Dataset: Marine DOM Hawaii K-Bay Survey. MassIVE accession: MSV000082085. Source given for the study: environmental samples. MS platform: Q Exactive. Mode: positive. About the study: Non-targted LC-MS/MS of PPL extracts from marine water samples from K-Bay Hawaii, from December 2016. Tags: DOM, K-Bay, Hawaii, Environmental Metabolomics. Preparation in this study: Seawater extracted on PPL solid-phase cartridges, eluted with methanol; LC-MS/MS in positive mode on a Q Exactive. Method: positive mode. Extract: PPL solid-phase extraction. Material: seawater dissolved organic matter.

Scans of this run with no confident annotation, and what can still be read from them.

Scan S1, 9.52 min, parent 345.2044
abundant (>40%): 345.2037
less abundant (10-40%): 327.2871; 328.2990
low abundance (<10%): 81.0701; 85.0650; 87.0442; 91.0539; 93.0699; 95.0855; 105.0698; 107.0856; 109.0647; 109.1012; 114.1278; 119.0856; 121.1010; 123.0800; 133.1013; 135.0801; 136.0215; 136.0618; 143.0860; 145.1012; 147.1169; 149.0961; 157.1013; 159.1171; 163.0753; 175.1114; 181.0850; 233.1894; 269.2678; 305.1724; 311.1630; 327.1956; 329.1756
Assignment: Small ions: 159.1171 C12H15+, 157.1013 C12H13+, 147.1169 C11H15+, 145.1012 C11H13+, 143.0860 C11H11+, 133.1013 C10H13+, 119.0856 C9H11+, 114.1278 C7H16N+, 109.1012 C8H13+, 107.0856 C8H11+, 105.0698 C8H9+, 95.0855 C7H11+, 93.0699 C7H9+, 87.0442 C4H7O2+, 81.0701 C6H9+. No formula scored well. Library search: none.

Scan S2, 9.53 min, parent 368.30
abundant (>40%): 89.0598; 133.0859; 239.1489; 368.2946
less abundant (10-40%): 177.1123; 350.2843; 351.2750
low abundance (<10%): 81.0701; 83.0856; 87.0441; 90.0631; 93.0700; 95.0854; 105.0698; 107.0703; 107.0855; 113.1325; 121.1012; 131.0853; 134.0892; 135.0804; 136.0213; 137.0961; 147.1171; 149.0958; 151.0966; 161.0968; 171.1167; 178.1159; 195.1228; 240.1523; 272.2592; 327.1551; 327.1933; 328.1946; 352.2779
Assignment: Small ions: 89.0598 C4H9O2+. Possible markers: 89.0598 (polyethylene glycol unit). No formula scored well. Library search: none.

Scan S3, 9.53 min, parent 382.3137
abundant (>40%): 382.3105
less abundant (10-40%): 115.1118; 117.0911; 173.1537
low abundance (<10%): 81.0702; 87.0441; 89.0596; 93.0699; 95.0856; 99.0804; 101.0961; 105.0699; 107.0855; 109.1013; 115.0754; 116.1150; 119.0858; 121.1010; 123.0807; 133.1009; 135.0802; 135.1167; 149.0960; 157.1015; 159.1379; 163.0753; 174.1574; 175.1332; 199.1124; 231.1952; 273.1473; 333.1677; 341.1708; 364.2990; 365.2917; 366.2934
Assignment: Small ions: 157.1015 C12H13+, 119.0858 C9H11+, 109.1013 C8H13+, 107.0855 C8H11+, 105.0699 C8H9+, 95.0856 C7H11+, 93.0699 C7H9+, 89.0596 C4H9O2+, 87.0441 C4H7O2+, 81.0702 C6H9+. No formula scored well. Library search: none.

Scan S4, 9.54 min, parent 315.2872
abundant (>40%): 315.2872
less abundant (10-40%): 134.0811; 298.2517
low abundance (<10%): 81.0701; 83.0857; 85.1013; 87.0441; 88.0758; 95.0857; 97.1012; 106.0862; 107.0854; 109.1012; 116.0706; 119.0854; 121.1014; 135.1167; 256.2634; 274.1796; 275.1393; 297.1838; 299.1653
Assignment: Small ions: 109.1012 C8H13+, 107.0854 C8H11+, 106.0862 C4H12NO2+, 97.1012 C7H13+, 95.0857 C7H11+, 88.0758 C4H10NO+, 87.0441 C4H7O2+, 85.1013 C6H13+, 83.0857 C6H11+, 81.0701 C6H9+. No formula scored well. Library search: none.

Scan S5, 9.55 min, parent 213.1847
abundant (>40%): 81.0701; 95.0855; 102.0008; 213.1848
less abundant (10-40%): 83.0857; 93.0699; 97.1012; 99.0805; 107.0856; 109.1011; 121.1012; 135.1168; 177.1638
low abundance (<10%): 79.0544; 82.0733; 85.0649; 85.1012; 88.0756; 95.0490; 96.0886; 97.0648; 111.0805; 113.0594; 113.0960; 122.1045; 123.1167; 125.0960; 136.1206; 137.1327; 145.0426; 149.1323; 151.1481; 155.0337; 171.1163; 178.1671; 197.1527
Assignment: Small ions: 137.1327 C10H17+, 109.1011 C8H13+, 97.1012 C7H13+, 95.0855 C7H11+, 83.0857 C6H11+, 81.0701 C6H9+. No formula scored well. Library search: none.

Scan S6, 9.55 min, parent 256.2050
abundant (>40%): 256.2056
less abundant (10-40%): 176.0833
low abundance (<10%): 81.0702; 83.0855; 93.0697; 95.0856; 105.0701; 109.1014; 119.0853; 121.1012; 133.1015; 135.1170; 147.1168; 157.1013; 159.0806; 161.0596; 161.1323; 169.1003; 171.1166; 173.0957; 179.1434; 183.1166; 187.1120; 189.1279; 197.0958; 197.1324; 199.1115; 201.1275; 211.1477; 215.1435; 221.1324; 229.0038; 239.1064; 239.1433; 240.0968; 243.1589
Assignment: Small ions: 157.1013 C12H13+, 147.1168 C11H15+, 135.1170 C10H15+, 133.1015 C10H13+, 121.1012 C9H13+, 109.1014 C8H13+, 105.0701 C8H9+, 95.0856 C7H11+, 83.0855 C6H11+, 81.0702 C6H9+. No formula scored well. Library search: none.

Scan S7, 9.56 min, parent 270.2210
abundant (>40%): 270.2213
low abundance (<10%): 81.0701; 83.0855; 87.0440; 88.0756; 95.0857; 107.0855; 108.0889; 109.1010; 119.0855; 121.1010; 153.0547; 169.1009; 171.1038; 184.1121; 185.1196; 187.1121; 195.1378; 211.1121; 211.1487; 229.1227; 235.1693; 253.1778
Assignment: Small ions: 119.0855 C9H11+, 107.0855 C8H11+, 95.0857 C7H11+, 83.0855 C6H11+, 81.0701 C6H9+. No formula scored well. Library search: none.

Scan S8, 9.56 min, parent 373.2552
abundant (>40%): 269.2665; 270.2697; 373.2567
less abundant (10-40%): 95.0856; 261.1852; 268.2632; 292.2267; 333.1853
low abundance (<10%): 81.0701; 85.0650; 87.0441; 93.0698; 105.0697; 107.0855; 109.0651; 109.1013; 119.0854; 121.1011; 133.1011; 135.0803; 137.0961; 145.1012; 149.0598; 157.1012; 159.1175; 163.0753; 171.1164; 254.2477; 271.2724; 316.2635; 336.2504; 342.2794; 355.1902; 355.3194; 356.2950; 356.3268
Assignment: Small ions: 121.1011 C9H13+, 109.1013 C8H13+, 107.0855 C8H11+, 95.0856 C7H11+, 87.0441 C4H7O2+, 81.0701 C6H9+. No formula scored well. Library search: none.

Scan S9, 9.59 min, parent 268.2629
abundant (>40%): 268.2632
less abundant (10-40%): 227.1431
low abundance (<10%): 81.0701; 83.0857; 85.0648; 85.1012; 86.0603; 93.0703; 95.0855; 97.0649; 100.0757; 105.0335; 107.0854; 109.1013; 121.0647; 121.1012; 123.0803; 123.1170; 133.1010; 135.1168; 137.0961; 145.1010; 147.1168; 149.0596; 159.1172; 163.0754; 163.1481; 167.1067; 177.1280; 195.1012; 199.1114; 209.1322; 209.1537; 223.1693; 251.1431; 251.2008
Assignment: Small ions: 123.1170 C9H15+, 109.1013 C8H13+, 95.0855 C7H11+, 86.0603 C4H8NO+, 85.1012 C6H13+, 83.0857 C6H11+, 81.0701 C6H9+. No formula scored well. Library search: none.

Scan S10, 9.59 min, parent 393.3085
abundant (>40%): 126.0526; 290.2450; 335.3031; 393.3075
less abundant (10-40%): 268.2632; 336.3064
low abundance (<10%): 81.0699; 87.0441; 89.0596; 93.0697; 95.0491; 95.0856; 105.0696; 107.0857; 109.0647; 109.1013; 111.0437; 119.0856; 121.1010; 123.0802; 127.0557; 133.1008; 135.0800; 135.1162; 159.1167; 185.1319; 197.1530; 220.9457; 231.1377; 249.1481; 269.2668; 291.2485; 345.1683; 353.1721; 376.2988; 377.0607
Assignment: Small ions: 109.1013 C8H13+, 95.0856 C7H11+. No formula scored well. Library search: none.

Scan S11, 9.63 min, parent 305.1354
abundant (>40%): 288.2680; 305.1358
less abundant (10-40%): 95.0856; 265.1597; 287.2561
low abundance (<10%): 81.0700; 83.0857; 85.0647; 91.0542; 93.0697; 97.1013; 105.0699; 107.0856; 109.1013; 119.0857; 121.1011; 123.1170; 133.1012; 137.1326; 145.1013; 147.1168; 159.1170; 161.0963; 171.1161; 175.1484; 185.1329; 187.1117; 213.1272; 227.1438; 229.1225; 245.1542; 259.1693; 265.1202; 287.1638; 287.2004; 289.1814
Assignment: Small ions: 109.1013 C8H13+, 107.0856 C8H11+, 95.0856 C7H11+, 81.0700 C6H9+. No formula scored well. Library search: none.

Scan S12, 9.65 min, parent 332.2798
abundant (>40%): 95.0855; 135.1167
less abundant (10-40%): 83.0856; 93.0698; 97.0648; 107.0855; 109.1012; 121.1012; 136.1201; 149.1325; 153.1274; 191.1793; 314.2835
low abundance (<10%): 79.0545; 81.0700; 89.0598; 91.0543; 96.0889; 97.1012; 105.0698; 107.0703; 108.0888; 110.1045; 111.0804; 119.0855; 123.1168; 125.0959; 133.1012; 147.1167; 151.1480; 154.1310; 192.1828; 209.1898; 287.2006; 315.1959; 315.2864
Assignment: Small ions: 121.1012 C9H13+, 119.0855 C9H11+, 109.1012 C8H13+, 107.0855 C8H11+, 95.0855 C7H11+, 93.0698 C7H9+, 83.0856 C6H11+, 81.0700 C6H9+. No formula scored well. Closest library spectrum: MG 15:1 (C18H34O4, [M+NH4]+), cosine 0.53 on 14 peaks; too weak to name it.

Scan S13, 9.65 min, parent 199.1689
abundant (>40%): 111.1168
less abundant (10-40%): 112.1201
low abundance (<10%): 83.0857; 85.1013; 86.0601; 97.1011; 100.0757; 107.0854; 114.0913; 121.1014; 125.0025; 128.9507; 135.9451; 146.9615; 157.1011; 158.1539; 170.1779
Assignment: Small ions: 111.1168 C8H15+, 83.0857 C6H11+. No formula scored well. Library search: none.

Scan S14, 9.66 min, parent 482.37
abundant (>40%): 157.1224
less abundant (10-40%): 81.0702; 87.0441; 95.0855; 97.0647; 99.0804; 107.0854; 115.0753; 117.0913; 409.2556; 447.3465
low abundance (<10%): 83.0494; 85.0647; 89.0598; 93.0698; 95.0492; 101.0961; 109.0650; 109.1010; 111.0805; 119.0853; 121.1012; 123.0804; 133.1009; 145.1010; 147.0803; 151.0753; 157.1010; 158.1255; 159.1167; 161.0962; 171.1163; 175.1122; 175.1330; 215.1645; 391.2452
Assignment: Small ions: 159.1167 C12H15+, 121.1012 C9H13+, 95.0855 C7H11+, 93.0698 C7H9+, 87.0441 C4H7O2+, 81.0702 C6H9+. No formula scored well. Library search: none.

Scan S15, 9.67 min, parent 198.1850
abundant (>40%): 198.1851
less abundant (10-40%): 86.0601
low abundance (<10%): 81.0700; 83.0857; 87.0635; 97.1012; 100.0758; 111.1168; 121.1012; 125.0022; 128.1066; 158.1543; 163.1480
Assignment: Small ions: 111.1168 C8H15+, 86.0601 C4H8NO+, 83.0857 C6H11+. No formula scored well. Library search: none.
